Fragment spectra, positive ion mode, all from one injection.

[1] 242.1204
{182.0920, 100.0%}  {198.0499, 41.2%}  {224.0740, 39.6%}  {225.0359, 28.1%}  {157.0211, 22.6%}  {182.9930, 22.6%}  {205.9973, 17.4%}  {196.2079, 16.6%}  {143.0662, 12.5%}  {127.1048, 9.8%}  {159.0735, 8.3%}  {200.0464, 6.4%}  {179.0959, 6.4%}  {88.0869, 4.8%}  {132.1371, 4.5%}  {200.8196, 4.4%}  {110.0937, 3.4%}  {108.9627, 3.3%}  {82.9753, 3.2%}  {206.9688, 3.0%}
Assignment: Ion formula probably C12H20NO2S+. This scan alone may not settle the call. Some main peaks are unassigned, so the spectrum may be mixed. Retention 22 s.

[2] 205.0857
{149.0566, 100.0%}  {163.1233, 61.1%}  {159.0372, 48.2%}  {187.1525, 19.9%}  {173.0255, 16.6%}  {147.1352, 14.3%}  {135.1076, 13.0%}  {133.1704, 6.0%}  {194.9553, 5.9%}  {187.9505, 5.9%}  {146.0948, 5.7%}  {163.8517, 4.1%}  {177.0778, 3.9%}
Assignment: Ion formula probably C12H13O3+. This scan alone may not settle the call. Some main peaks are unassigned, so the spectrum may be mixed. Retention 23 s.

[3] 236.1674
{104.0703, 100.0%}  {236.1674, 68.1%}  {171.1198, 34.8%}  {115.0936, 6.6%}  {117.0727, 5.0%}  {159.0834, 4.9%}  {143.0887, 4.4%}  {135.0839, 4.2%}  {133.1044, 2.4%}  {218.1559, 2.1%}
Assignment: Ranked ion formulas (unconfirmed): C11H26NO2S+, score 0.75. The first would be C11H25NO2S as [M+H]+. Assuming C11H26NO2S+: main product ions: 171.1198 C10H19S+, 159.0834 C8H15OS+, 143.0887 C8H15S+, 135.0839 C6H15OS+, 117.0727 C6H13S+, 104.0703 C4H10NO2+. Retention 35 s.

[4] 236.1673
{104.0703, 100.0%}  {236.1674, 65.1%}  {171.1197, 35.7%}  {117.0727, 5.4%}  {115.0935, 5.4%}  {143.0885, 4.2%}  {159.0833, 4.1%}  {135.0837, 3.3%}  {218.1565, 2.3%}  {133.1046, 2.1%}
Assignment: Ranked ion formulas (unconfirmed): C11H26NO2S+, score 0.74. The first would be C11H25NO2S as [M+H]+. Assuming C11H26NO2S+: fragments: 171.1197 C10H19S+, 159.0833 C8H15OS+, 143.0885 C8H15S+, 117.0727 C6H13S+, 104.0703 C4H10NO2+. Retention 23 s.

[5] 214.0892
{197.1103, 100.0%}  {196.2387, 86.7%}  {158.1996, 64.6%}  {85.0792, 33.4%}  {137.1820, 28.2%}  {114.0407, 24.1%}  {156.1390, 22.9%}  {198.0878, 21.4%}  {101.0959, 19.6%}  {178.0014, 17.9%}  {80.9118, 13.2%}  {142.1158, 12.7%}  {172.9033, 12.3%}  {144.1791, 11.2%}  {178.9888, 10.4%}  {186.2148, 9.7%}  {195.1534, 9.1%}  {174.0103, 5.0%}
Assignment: Ion formula probably C10H16NO2S+. This scan alone may not settle the call. Some main peaks are unassigned, so the spectrum may be mixed. Retention 32 s.

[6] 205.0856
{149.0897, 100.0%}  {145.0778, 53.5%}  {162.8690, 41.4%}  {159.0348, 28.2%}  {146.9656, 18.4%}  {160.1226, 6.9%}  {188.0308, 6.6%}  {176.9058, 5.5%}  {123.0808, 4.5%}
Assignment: Ion formula probably C12H13O3+. This scan alone may not settle the call. Some main peaks are unassigned, so the spectrum may be mixed. Retention 11 s.

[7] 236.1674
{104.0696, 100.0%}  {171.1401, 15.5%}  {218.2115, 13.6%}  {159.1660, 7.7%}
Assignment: Ranked ion formulas (unconfirmed): C11H26NO2S+, score 0.21. By mass alone: 104.0696 C4H10NO2+. Retention 36 s.

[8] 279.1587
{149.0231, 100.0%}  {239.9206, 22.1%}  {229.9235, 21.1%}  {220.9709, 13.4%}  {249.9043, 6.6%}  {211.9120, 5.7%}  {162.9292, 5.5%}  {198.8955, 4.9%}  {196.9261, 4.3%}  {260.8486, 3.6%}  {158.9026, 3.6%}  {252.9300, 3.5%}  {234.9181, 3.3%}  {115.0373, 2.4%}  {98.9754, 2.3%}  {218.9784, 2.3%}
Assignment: Ion formula C16H23O4+; adduct and structure open. This scan alone may not settle the call. Retention 16 s.
Peak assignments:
  149.0231: C8H5O3+

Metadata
Sample origin: Homo sapiens
Instrument: LTQ Velos ETD
Clinical group: reference population, no known metabolic disease
Material: cerebrospinal fluid
Method: LC-MS/MS lipidomics, positive mode
Dataset: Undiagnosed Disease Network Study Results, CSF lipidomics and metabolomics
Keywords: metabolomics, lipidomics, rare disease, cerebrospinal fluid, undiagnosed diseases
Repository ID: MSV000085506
